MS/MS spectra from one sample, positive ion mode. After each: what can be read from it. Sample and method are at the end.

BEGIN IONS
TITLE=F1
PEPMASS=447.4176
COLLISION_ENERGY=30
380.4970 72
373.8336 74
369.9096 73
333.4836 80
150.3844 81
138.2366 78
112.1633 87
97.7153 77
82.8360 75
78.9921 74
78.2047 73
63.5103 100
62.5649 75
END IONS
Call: Tentative composition C28H56NaO2+. This ion alone may not settle the call. Much of the strong signal is not assigned to this ion. Observed at 9.4 min.

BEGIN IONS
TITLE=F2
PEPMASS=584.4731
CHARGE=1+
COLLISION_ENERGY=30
146.8146 43
113.0593 100 C6H9O2+
64.4118 51
END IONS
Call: Tentative composition C30H66NO9+. This scan alone may not settle the call. Observed at 9.4 min.
Ranked candidates for C30H62O9 [M+NH4]+: CCCCCCCCCCCCCCOCCOCCOCCOCCOCCOCCOCCOCCO 0.22 | other 0.78

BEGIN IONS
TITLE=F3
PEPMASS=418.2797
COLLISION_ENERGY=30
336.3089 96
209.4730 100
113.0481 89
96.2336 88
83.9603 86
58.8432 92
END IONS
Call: Tentative composition C21H40NO7+. This scan alone may not settle the call. Much of the strong signal is not assigned to this ion. Observed at 9.4 min.

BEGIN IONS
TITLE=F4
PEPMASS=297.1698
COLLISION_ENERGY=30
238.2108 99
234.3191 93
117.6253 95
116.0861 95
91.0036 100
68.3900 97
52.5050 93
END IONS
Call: Tentative composition C16H25O5+. This ion alone may not settle the call. Much of the strong signal is not assigned to this ion. The spectrum may be mixed. Observed at 9.4 min.

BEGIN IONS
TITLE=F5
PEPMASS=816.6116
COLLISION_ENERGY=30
786.0164 6
769.5002 6
757.4742 13
645.4807 7
633.4861 39 C35H70O7P+
611.5098 8
600.4918 6
427.1182 6
184.0730 100 C5H15NO4P+
146.9820 34
86.0964 20 C5H12N+
END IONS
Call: Tentative composition C45H87NO9P+. Class: Glycerophospholipids. This scan alone may not settle the call. The spectrum may be mixed. Observed at 9.4 min.

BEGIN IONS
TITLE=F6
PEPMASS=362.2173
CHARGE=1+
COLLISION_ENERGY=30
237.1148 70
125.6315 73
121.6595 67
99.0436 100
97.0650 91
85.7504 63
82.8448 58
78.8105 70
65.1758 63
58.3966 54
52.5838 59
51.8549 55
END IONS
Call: Tentative composition C17H32NO7+. Much of the strong signal is not assigned to this ion. Observed at 9.4 min.

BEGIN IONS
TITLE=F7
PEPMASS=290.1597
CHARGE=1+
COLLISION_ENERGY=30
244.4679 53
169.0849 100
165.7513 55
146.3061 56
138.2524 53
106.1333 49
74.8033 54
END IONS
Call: The ion is C13H24NO6+. This scan alone may not settle the call. Much of the strong signal is not assigned to this ion. Observed at 9.5 min.

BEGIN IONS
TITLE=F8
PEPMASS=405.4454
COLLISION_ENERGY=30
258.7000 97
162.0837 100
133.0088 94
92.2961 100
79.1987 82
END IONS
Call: Tentative composition C29H57+. This scan alone may not settle the call. Much of the strong signal is not assigned to this ion. The spectrum may be mixed. Observed at 9.5 min.

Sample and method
Mass spectrometer: Thermo Orbitrap ID-X Tribrid
Method: positive mode lipidomics, C18
Run type: pooled QC
Sample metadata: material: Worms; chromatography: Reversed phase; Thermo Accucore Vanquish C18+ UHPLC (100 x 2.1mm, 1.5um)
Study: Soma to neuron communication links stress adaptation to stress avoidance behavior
